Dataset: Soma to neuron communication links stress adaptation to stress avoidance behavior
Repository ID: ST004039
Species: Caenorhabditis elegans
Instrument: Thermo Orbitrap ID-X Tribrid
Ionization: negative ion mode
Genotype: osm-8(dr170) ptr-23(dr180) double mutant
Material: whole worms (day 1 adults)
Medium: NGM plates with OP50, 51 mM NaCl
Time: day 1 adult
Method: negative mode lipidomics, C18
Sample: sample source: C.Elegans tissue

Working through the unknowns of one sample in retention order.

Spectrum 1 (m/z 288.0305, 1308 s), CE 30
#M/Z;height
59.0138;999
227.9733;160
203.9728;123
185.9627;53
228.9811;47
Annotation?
Formula candidates: C7H15NO7PS- 0.10. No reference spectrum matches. The spectrum may be mixed.

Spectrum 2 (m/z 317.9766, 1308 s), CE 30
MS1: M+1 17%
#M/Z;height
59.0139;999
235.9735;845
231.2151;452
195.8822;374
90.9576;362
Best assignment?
Likely salt cluster ion: C6H11NO8PNaK-. A better scan would help confirm this. Confidence 0.93.

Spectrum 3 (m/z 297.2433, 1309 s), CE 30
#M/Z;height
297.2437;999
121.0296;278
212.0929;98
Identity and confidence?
Ion formula probably C18H33O3-. A better scan would help confirm this. The spectrum may be mixed.

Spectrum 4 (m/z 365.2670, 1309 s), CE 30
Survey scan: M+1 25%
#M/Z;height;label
283.2644;999;C18H35O2-
365.2684;188;C20H38NaO4- (precursor)
294.6991;82;
224.9866;80;
101.0472;77;
Identity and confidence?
Ion formula probably C20H38NaO4-. Another ion of the same compound would help confirm this. Confidence 0.71.

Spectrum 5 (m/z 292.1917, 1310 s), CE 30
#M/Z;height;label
61.9882;999;
248.2030;476;
59.0139;348;C2H3O2-
193.1594;345;C13H21O-
249.1859;190;C16H25O2-
192.8516;111;
107.9519;107;
154.0423;98;
What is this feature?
Ion formula probably C17H26NO3-. Another ion of the same compound would help confirm this. Confidence 0.76. The spectrum may be mixed.

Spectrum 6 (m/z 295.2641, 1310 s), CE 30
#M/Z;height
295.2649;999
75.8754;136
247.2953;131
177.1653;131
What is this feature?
Ion formula probably C19H35O2-. A better scan would help confirm this. The spectrum may be mixed.

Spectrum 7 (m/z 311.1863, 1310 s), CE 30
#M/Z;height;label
223.2068;999;C15H27O-
267.1972;369;C16H27O3-
83.0253;332;
98.0246;259;
199.2064;259;
235.9753;239;
What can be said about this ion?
C17H27O5-; most likely C17H28O5 as [M-H]-. No structure assigned. A better scan would help confirm this. Confidence 0.79. The spectrum may be mixed.
Candidates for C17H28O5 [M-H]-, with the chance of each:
COC(C)(C)CCCC(C)CC=C(C(=O)O)C(C)=CC(=O)O (0.34)
5-oxo-2-(1-oxododecan-2-yl)oxolane-2-carboxylic acid, CCCCCCCCCCC(C=O)C1(C(=O)O)CCC(=O)O1 (0.06)
something else (0.60)

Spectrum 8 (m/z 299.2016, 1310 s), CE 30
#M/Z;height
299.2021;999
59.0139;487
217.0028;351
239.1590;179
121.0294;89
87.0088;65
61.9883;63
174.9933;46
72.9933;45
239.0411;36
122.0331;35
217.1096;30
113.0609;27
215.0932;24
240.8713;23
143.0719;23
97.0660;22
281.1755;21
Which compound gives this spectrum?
Ion formula probably C20H27O2-. A better scan would help confirm this. The spectrum may be mixed.

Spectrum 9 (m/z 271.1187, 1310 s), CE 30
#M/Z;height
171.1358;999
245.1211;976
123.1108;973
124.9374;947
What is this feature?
Ion formula probably C13H19O6-. A better scan would help confirm this. Some main peaks are unassigned, so the spectrum may be mixed. The spectrum may be mixed.

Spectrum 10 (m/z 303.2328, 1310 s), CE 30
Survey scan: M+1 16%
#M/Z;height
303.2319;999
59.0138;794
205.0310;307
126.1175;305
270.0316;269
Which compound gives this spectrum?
Ion formula C20H31O2-; adduct and structure open. A better scan would help confirm this.

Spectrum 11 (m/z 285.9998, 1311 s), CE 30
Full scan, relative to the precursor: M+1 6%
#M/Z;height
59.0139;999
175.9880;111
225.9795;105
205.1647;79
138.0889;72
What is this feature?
Precursor loses C2H4O2 to 225.9795. Formula candidates: C7H10Cl2N3O5- 0.16; C6H10ClN3O6P- 0.15. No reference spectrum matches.

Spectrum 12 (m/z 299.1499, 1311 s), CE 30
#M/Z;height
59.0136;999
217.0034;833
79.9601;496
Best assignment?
Ion formula probably C15H23O6-. A better scan would help confirm this. The spectrum may be mixed.

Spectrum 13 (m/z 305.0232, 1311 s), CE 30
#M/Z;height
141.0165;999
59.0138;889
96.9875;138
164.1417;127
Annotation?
Likely salt cluster ion: C8H12O8Na3-. Confidence 0.97. The spectrum may be mixed.

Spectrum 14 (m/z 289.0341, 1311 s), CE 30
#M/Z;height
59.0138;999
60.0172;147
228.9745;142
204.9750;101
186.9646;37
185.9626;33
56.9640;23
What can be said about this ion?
Formula: undetermined. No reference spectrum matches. The spectrum may be mixed.

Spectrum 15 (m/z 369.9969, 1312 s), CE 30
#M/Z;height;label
59.0139;999;C2H3O2-
141.0171;506;
99.0088;471;
153.8749;285;
326.7728;272;
Annotation?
[M-H]- of C13H7F6NO3S; a weak lead is Batabulin, COc1ccc(NS(=O)(=O)c2c(F)c(F)c(F)c(F)c2F)cc1F or something close to it. Confidence 0.61. The spectrum may be mixed.
Candidates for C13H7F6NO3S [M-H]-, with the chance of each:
Batabulin, COc1ccc(NS(=O)(=O)c2c(F)c(F)c(F)c(F)c2F)cc1F (0.32)
something else (0.68)
